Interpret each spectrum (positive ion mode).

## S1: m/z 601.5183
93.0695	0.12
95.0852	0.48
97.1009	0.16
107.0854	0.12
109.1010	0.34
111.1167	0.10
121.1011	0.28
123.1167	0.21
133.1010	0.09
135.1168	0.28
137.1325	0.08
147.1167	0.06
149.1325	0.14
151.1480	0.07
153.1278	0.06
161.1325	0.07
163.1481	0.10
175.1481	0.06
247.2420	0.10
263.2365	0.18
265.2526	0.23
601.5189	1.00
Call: Likely formula C39H70O5 ([M+H-H2O]+, ion C39H69O4+). Retention 15.6 min.
Annotated peaks: 93.0695: C7H9+; 95.0852: C7H11+; 97.1009: C7H13+; 107.0854: C8H11+; 109.1010: C8H13+; 111.1167: C8H15+; 121.1011: C9H13+; 123.1167: C9H15+; 133.1010: C10H13+; 135.1168: C10H15+; 137.1325: C10H17+; 147.1167: C11H15+; 149.1325: C11H17+; 151.1480: C11H19+; 153.1278: C10H17O+; 161.1325: C12H17+; 163.1481: C12H19+; 175.1481: C13H19+; 247.2420: C18H31+; 263.2365: C18H31O+; 265.2526: C18H33O+; 601.5189: C39H69O4+ precursor

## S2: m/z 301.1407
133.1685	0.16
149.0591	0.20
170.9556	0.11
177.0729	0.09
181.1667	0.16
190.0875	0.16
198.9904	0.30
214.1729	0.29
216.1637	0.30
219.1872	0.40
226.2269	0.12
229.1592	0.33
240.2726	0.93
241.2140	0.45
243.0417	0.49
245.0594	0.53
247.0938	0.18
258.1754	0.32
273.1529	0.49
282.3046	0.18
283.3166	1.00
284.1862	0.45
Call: The ion is C16H22NaO4+. This ion alone may not settle the call. Much of the strong signal is not assigned to this ion. Retention 15.0 min.

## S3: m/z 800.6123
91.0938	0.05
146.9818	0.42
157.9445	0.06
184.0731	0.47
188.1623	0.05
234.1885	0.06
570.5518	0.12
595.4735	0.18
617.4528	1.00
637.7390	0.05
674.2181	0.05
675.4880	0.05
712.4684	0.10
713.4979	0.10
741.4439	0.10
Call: Likely formula C45H86NO8P ([M+H]+, ion C45H87NO8P+). Likely class: Glycerophospholipids. This scan alone may not settle the call. Retention 16.1 min.
Annotated peaks: 184.0731: C5H15NO4P+; 595.4735: C35H66NO4P+•; 617.4528: C34H66O7P+

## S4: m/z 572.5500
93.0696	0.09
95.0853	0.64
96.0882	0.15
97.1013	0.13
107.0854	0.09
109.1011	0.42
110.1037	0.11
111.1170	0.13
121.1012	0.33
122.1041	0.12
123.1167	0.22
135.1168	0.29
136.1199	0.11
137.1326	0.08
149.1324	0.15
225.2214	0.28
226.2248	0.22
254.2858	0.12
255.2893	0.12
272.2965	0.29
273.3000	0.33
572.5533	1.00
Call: Small ions: 149.1324 C11H17+, 137.1326 C10H17+, 135.1168 C10H15+, 123.1167 C9H15+, 121.1012 C9H13+, 111.1170 C8H15+, 109.1011 C8H13+, 107.0854 C8H11+, 97.1013 C7H13+, 95.0853 C7H11+, 93.0696 C7H9+. Retention 16.2 min.

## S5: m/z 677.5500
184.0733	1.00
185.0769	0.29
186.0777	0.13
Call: Reads as inorganic or metal-containing ion. This scan alone may not settle the call. Retention 16.0 min.

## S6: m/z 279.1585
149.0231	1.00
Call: Likely formula C16H22O4 ([M+H]+, ion C16H23O4+). Likely class: Benzene and substituted derivatives. Retention 15.3 min.
Ranked candidates for C16H22O4 [M+H]+: 29% Dibutyl phthalate, CCCCOC(=O)c1ccccc1C(=O)OCCCC; 8% Diisobutyl phthalate, CC(C)COC(=O)c1ccccc1C(=O)OCC(C)C; 6% Octyl hydrogen phthalate, CCCCCCCCOC(=O)c1ccccc1C(=O)O; 57% not listed
Annotated peaks: 149.0231: C8H5O3+

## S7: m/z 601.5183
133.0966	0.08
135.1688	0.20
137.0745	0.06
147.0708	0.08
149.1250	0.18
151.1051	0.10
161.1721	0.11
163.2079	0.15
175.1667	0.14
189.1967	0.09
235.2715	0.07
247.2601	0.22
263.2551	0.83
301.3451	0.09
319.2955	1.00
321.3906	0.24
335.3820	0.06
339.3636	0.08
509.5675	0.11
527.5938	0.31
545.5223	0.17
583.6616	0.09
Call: Ion formula probably C39H69O4+. This scan alone may not settle the call. Much of the strong signal is not assigned to this ion. Retention 15.6 min.

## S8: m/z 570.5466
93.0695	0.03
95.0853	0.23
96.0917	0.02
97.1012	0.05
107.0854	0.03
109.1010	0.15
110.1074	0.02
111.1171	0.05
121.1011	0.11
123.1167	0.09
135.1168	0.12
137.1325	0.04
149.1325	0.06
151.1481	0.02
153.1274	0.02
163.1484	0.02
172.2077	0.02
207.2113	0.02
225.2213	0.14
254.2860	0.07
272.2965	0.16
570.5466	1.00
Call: Small ions: 163.1484 C12H19+, 153.1274 C10H17O+, 151.1481 C11H19+, 149.1325 C11H17+, 137.1325 C10H17+, 135.1168 C10H15+, 123.1167 C9H15+, 121.1011 C9H13+, 111.1171 C8H15+, 109.1010 C8H13+, 107.0854 C8H11+, 97.1012 C7H13+, 95.0853 C7H11+, 93.0695 C7H9+. Retention 15.7 min.

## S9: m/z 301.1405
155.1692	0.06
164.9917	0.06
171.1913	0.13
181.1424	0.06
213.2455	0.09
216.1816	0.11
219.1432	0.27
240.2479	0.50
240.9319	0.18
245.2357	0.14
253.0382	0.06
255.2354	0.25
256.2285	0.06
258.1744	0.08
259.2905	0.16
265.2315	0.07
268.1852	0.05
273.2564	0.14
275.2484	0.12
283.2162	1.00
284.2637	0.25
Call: The ion is C16H22NaO4+. This ion alone may not settle the call. Much of the strong signal is not assigned to this ion. Retention 14.9 min.

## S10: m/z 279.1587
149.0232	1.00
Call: Likely formula C16H22O4 ([M+H]+, ion C16H23O4+). Likely class: Benzene and substituted derivatives. Retention 14.9 min.
Ranked candidates for C16H22O4 [M+H]+: 30% Dibutyl phthalate, CCCCOC(=O)c1ccccc1C(=O)OCCCC; 9% Diisobutyl phthalate, CC(C)COC(=O)c1ccccc1C(=O)OCC(C)C; 6% Octyl hydrogen phthalate, CCCCCCCCOC(=O)c1ccccc1C(=O)O; 55% not listed
Annotated peaks: 149.0232: C8H5O3+

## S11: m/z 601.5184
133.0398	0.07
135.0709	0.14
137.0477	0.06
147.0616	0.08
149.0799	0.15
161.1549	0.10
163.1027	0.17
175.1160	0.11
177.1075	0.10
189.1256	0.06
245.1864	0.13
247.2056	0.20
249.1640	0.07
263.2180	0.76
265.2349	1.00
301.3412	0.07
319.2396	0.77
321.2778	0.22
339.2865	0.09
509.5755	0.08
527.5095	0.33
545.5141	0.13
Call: Ion formula probably C39H69O4+. This scan alone may not settle the call. Retention 15.5 min.

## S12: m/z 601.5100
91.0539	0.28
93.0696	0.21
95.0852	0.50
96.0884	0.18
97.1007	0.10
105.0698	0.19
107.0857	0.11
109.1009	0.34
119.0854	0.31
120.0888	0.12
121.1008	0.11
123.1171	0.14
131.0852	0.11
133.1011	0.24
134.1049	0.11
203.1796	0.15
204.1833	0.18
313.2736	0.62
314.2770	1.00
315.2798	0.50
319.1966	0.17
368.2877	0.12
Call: Small ions: 133.1011 C10H13+, 131.0852 C10H11+, 123.1171 C9H15+, 121.1008 C9H13+, 119.0854 C9H11+, 109.1009 C8H13+, 107.0857 C8H11+, 105.0698 C8H9+, 97.1007 C7H13+, 95.0852 C7H11+, 93.0696 C7H9+, 91.0539 C7H7+. Retention 15.2 min.

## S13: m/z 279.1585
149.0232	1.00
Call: Likely formula C16H22O4 ([M+H]+, ion C16H23O4+). Likely class: Benzene and substituted derivatives. Retention 15.9 min.
Ranked candidates for C16H22O4 [M+H]+: 29% Diisobutyl phthalate, CC(C)COC(=O)c1ccccc1C(=O)OCC(C)C; 9% Dibutyl phthalate, CCCCOC(=O)c1ccccc1C(=O)OCCCC; 7% Octyl hydrogen phthalate, CCCCCCCCOC(=O)c1ccccc1C(=O)O; 55% not listed
Annotated peaks: 149.0232: C8H5O3+

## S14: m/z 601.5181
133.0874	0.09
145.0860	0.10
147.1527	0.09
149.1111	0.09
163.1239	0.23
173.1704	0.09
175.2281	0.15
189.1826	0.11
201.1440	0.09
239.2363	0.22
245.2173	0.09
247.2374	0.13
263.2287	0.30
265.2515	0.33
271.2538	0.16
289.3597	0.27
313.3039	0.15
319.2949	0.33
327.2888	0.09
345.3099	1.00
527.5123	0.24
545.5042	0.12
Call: The ion is C39H69O4+. This scan alone may not settle the call. Much of the strong signal is not assigned to this ion. Retention 15.9 min.

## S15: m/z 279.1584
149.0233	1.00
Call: Likely formula C16H22O4 ([M+H]+, ion C16H23O4+). Likely class: Benzene and substituted derivatives. Retention 16.0 min.
Ranked candidates for C16H22O4 [M+H]+: 29% Diisobutyl phthalate, CC(C)COC(=O)c1ccccc1C(=O)OCC(C)C; 8% Dibutyl phthalate, CCCCOC(=O)c1ccccc1C(=O)OCCCC; 5% Octyl hydrogen phthalate, CCCCCCCCOC(=O)c1ccccc1C(=O)O; 58% not listed
Annotated peaks: 149.0233: C8H5O3+

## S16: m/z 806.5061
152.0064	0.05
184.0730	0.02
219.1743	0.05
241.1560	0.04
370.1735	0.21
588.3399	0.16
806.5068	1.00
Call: [M+Na]+ of C48H69N3O6; a weak lead is CC(C)Cc1cc(Cn2c(=O)n(Cc3cc(CC(C)C)c(O)c(C(C)(C)C)c3)c(=O)n(Cc3cc(CC(C)C)c(O)c(C(C)(C)C)c3)c2=O)cc(C(C)(C)C)c1O or something close to it. Likely class: Benzene and substituted derivatives. Retention 14.6 min.
Ranked candidates for C48H69N3O6 [M+Na]+: 30% Irganox 3114, CC(C)(C)c1cc(Cn2c(=O)n(Cc3cc(C(C)(C)C)c(O)c(C(C)(C)C)c3)c(=O)n(Cc3cc(C(C)(C)C)c(O)c(C(C)(C)C)c3)c2=O)cc(C(C)(C)C)c1O; 3% CC(C)Cc1cc(Cn2c(=O)n(Cc3cc(CC(C)C)c(O)c(C(C)(C)C)c3)c(=O)n(Cc3cc(CC(C)C)c(O)c(C(C)(C)C)c3)c2=O)cc(C(C)(C)C)c1O; 67% not listed
Annotated peaks: 152.0064: C3H3N3NaO3+; 184.0730: C10H11NNaO+; 219.1743: C15H23O+; 241.1560: C15H22NaO+; 370.1735: C18H25N3NaO4+; 588.3399: C33H47N3NaO5+; 806.5068: C48H69N3NaO6+ precursor

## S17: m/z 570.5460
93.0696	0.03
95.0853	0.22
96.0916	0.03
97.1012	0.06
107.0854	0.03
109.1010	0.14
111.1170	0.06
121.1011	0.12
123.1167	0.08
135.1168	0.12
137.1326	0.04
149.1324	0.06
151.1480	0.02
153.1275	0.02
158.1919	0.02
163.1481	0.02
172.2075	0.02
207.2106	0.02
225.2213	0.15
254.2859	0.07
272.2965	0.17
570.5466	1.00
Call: Small ions: 163.1481 C12H19+, 153.1275 C10H17O+, 151.1480 C11H19+, 149.1324 C11H17+, 137.1326 C10H17+, 135.1168 C10H15+, 123.1167 C9H15+, 121.1011 C9H13+, 111.1170 C8H15+, 109.1010 C8H13+, 107.0854 C8H11+, 97.1012 C7H13+, 95.0853 C7H11+, 93.0696 C7H9+. Retention 16.1 min.

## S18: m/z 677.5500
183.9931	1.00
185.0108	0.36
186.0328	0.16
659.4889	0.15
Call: Reads as inorganic or metal-containing ion. This scan alone may not settle the call. Retention 16.2 min.

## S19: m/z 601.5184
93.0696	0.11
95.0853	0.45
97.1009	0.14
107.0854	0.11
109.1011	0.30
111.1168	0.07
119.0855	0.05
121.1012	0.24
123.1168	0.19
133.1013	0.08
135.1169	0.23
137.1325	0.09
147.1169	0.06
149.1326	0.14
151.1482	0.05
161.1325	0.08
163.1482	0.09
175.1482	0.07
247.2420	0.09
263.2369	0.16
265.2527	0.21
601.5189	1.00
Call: Likely formula C39H70O5 ([M+H-H2O]+, ion C39H69O4+). Retention 15.5 min.
Annotated peaks: 93.0696: C7H9+; 95.0853: C7H11+; 97.1009: C7H13+; 107.0854: C8H11+; 109.1011: C8H13+; 111.1168: C8H15+; 119.0855: C9H11+; 121.1012: C9H13+; 123.1168: C9H15+; 133.1013: C10H13+; 135.1169: C10H15+; 137.1325: C10H17+; 147.1169: C11H15+; 149.1326: C11H17+; 151.1482: C11H19+; 161.1325: C12H17+; 163.1482: C12H19+; 175.1482: C13H19+; 247.2420: C18H31+; 263.2369: C18H31O+; 265.2527: C18H33O+; 601.5189: C39H69O4+ precursor

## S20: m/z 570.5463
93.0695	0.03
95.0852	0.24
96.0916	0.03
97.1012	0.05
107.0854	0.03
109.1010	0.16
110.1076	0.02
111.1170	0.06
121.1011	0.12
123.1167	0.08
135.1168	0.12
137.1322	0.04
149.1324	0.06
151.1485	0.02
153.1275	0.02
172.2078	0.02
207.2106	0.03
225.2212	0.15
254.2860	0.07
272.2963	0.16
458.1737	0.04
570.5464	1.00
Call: Small ions: 153.1275 C10H17O+, 151.1485 C11H19+, 149.1324 C11H17+, 137.1322 C10H17+, 135.1168 C10H15+, 123.1167 C9H15+, 121.1011 C9H13+, 111.1170 C8H15+, 109.1010 C8H13+, 107.0854 C8H11+, 97.1012 C7H13+, 95.0852 C7H11+, 93.0695 C7H9+. Retention 15.8 min.

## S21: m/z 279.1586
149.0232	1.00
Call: Likely formula C16H22O4 ([M+H]+, ion C16H23O4+). Likely class: Benzene and substituted derivatives. Retention 15.5 min.
Ranked candidates for C16H22O4 [M+H]+: 29% Diisobutyl phthalate, CC(C)COC(=O)c1ccccc1C(=O)OCC(C)C; 9% Dibutyl phthalate, CCCCOC(=O)c1ccccc1C(=O)OCCCC; 7% Octyl hydrogen phthalate, CCCCCCCCOC(=O)c1ccccc1C(=O)O; 55% not listed
Annotated peaks: 149.0232: C8H5O3+

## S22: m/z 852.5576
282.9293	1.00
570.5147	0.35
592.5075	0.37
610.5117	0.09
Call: Ion formula probably C48H79NNaO10+. This ion alone may not settle the call. Much of the strong signal is not assigned to this ion. Retention 15.7 min.

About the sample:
Sample origin: Homo sapiens
Mass spectrometer: LTQ Velos ETD
Material: blood plasma
Method: LC-MS/MS lipidomics, positive mode
Clinical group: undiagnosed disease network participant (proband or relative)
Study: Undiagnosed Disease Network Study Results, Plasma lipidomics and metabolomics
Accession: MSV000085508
